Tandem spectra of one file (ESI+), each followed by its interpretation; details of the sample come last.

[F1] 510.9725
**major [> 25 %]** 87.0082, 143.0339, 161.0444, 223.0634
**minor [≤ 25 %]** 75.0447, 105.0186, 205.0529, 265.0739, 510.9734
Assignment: Fragments with one fitting formula: 105.0186 C3H5O4+, 87.0082 C3H3O3+, 75.0447 C3H7O2+. It comes off at 468 s.

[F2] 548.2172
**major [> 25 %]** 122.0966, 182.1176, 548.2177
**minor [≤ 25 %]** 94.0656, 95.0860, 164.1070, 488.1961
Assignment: Fragments with one fitting formula: 164.1070 C10H14NO+, 122.0966 C8H12N+, 95.0860 C7H11+, 94.0656 C6H8N+. Candidate ion formulas, none certain: C24H40NO9P2+, score 0.50; C20H38NO16+, score 0.25; C33H30N3O5+, score 0.21. It comes off at 470 s.

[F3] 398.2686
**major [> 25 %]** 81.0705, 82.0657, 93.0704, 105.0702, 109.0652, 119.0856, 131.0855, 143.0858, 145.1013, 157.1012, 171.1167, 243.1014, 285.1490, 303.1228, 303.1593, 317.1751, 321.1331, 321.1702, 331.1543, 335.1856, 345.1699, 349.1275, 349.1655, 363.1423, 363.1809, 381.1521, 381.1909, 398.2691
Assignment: Ion formula probably C25H36NO3+. This scan alone may not settle the call. It comes off at 470 s.
Peaks:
398.2691 precursor
285.1490 C18H21O3+ (loss of C7H15N)
243.1014 C15H15O3+ (loss of C10H21N)
171.1167 C13H15+
157.1012 C12H13+
145.1013 C11H13+
143.0858 C11H11+
131.0855 C10H11+
119.0856 C9H11+
109.0652 C7H9O+
105.0702 C8H9+
93.0704 C7H9+
82.0657 C5H8N+
81.0705 C6H9+

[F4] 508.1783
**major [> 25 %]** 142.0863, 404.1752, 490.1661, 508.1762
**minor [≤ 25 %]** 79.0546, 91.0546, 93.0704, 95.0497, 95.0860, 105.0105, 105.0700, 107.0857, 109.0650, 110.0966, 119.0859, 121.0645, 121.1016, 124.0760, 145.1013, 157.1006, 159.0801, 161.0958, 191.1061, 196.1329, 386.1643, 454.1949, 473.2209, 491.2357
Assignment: Fragments with one fitting formula: 145.1013 C11H13+, 142.0863 C7H12NO2+, 124.0760 C7H10NO+, 121.1016 C9H13+, 119.0859 C9H11+, 110.0966 C7H12N+, 109.0650 C7H9O+, 107.0857 C8H11+, 105.0700 C8H9+, 95.0860 C7H11+, 95.0497 C6H7O+, 93.0704 C7H9+, 91.0546 C7H7+, 79.0546 C6H7+. It comes off at 471 s.

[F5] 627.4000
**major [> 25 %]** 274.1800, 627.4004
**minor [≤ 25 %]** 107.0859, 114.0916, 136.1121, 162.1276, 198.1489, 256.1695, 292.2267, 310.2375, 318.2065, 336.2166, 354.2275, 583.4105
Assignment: C36H55N2O7+; most likely C36H54N2O7 as [M+H]+. No structure assigned. It comes off at 473 s.
Peaks:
627.4004 precursor
583.4105 C35H55N2O5+ (loss of CO2)
354.2275 C19H32NO5+
318.2065 C19H28NO3+
310.2375 C18H32NO3+
274.1800 C17H24NO2+
256.1695 C17H22NO+
198.1489 C11H20NO2+
162.1276 C11H16N+
136.1121 C9H14N+
114.0916 C6H12NO+
107.0859 C8H11+

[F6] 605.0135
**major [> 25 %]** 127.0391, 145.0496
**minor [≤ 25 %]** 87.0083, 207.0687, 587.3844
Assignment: Fragments with one fitting formula: 127.0391 C6H7O3+, 87.0083 C3H3O3+. It comes off at 474 s.

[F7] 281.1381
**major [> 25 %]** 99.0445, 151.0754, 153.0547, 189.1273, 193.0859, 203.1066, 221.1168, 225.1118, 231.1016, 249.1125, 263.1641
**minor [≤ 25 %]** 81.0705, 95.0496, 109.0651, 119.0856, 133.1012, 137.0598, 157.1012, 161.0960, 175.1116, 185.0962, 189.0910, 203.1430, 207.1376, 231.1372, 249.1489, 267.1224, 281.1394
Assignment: C15H21O5+; most likely C15H20O5 as [M+H]+. No structure assigned. It comes off at 475 s.
Peaks:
281.1394 precursor
249.1125 C14H17O4+ (loss of CH4O)
231.1016 C14H15O3+ (loss of CH6O2)
225.1118 C12H17O4+ (loss of C3H4O)
207.1376 C13H19O2+ (loss of C2H2O3)
203.1430 C14H19O+ (loss of CH2O4)
203.1066 C13H15O2+ (loss of C2H6O3)
193.0859 C11H13O3+ (loss of C4H8O2)
189.1273 C13H17O+ (loss of C2H4O4)
189.0910 C12H13O2+ (loss of C3H8O3)
185.0962 C13H13O+ (loss of C2H8O4)
175.1116 C12H15O+ (loss of C3H6O4)
161.0960 C11H13O+ (loss of C4H8O4)
157.1012 C12H13+ (loss of C3H8O5)
153.0547 C8H9O3+ (loss of C7H12O2)
151.0754 C9H11O2+ (loss of C6H10O3)
137.0598 C8H9O2+ (loss of C7H12O3)
133.1012 C10H13+ (loss of C5H8O5)
119.0856 C9H11+ (loss of C6H10O5)
109.0651 C7H9O+ (loss of C8H12O4)
99.0445 C5H7O2+ (loss of C10H14O3)
95.0496 C6H7O+ (loss of C9H14O4)
81.0705 C6H9+

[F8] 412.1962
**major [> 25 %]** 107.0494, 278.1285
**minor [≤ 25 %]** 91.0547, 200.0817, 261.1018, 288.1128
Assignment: Composition C20H30NO8+; not identified further. This scan alone may not settle the call. It comes off at 475 s.

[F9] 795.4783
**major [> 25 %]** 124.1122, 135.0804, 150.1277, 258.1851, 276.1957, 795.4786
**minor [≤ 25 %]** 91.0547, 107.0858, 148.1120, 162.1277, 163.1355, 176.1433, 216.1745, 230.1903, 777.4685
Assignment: Fragments with one fitting formula: 150.1277 C10H16N+, 148.1120 C10H14N+, 135.0804 C9H11O+, 124.1122 C8H14N+, 107.0858 C8H11+, 91.0547 C7H7+. It comes off at 475 s.

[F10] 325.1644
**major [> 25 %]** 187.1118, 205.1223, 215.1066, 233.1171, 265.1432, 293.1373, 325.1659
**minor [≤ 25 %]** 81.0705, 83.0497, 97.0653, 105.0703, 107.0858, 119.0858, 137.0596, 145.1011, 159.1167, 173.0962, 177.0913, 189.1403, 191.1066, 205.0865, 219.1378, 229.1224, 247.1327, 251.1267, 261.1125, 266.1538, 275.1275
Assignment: C17H25O6+; most likely C17H24O6 as [M+H]+. No structure assigned. It comes off at 477 s.
Peaks:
325.1659 precursor
265.1432 C15H21O4+ (loss of C2H4O2)
261.1125 C15H17O4+ (loss of C2H8O2)
247.1327 C15H19O3+ (loss of C2H6O3)
233.1171 C14H17O3+ (loss of C3H8O3)
229.1224 C15H17O2+ (loss of C2H8O4)
219.1378 C14H19O2+ (loss of C3H6O4)
215.1066 C14H15O2+ (loss of C3H10O4)
205.1223 C13H17O2+ (loss of C4H8O4)
205.0865 C12H13O3+ (loss of C5H12O3)
191.1066 C12H15O2+ (loss of C5H10O4)
187.1118 C13H15O+ (loss of C4H10O5)
177.0913 C11H13O2+ (loss of C6H12O4)
173.0962 C12H13O+ (loss of C5H12O5)
159.1167 C12H15+ (loss of C5H10O6)
145.1011 C11H13+ (loss of C6H12O6)
137.0596 C8H9O2+ (loss of C9H16O4)
119.0858 C9H11+
107.0858 C8H11+
105.0703 C8H9+
97.0653 C6H9O+
83.0497 C5H7O+
81.0705 C6H9+

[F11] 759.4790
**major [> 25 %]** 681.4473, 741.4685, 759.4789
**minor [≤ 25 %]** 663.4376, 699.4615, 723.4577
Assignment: Candidate ion formulas, none certain: C42H67N2O10+, score 0.67. If right, neutral C42H66N2O10, [M+H]+. Under C42H67N2O10+: main product ions: 741.4685 C42H65N2O9+, 723.4577 C42H63N2O8+, 699.4615 C40H63N2O8+, 663.4376 C40H59N2O6+. It comes off at 477 s.

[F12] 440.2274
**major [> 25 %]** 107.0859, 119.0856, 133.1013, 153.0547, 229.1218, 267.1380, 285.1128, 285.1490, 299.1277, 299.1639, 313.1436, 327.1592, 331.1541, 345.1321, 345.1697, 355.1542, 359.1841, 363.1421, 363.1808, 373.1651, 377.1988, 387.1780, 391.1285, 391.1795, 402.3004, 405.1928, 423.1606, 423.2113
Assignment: C22H34NO8+; most likely C22H30O8 as [M+NH4]+. No structure assigned. It comes off at 478 s.

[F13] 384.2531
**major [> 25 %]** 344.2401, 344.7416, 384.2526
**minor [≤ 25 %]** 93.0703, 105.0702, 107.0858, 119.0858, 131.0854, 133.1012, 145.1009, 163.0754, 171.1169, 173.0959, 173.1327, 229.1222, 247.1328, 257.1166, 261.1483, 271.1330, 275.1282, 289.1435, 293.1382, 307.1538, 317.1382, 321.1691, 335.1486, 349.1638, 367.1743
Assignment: Fragments with one fitting formula: 173.1327 C13H17+, 171.1169 C13H15+, 133.1012 C10H13+, 131.0854 C10H11+, 119.0858 C9H11+, 107.0858 C8H11+, 105.0702 C8H9+, 93.0703 C7H9+. It comes off at 479 s.

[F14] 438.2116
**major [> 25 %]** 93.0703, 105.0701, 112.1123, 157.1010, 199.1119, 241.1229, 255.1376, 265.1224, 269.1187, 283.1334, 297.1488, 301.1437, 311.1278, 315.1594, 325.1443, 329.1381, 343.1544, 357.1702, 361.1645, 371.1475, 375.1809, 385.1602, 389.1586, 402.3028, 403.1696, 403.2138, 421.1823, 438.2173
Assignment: Composition C22H32NO8+; not identified further. Likely class: Prenol lipids. It comes off at 480 s.
Peaks:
438.2173 precursor
375.1809 C21H27O6+ (loss of CH5NO2)
361.1645 C20H25O6+ (loss of C2H7NO2)
357.1702 C21H25O5+ (loss of CH7NO3)
343.1544 C20H23O5+ (loss of C2H9NO3)
325.1443 C20H21O4+ (loss of C2H11NO4)
315.1594 C19H23O4+ (loss of C3H9NO4)
311.1278 C19H19O4+ (loss of C3H13NO4)
301.1437 C18H21O4+ (loss of C4H11NO4)
297.1488 C19H21O3+ (loss of C3H11NO5)
241.1229 C16H17O2+ (loss of C6H15NO6)
199.1119 C14H15O+
157.1010 C12H13+
105.0701 C8H9+
93.0703 C7H9+

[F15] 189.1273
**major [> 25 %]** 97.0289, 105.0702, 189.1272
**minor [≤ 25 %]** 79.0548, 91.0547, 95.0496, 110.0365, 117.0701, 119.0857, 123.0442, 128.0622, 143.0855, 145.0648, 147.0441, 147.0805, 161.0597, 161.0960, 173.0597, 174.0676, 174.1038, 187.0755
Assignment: Composition C13H17O+; not identified further. It comes off at 482 s.
Peaks:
189.1272 precursor
174.1038 C12H14O+•
161.0960 C11H13O+ (loss of C2H4)
147.0805 C10H11O+ (loss of C3H6)
145.0648 C10H9O+ (loss of C3H8)
143.0855 C11H11+ (loss of C2H6O)
128.0622 C10H8+•
119.0857 C9H11+ (loss of C4H6O)
117.0701 C9H9+ (loss of C4H8O)
105.0702 C8H9+ (loss of C5H8O)
95.0496 C6H7O+ (loss of C7H10)
91.0547 C7H7+ (loss of C6H10O)
79.0548 C6H7+ (loss of C7H10O)

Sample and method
Source given for the study: environmental samples
Mass spectrometer: Q Exactive
Run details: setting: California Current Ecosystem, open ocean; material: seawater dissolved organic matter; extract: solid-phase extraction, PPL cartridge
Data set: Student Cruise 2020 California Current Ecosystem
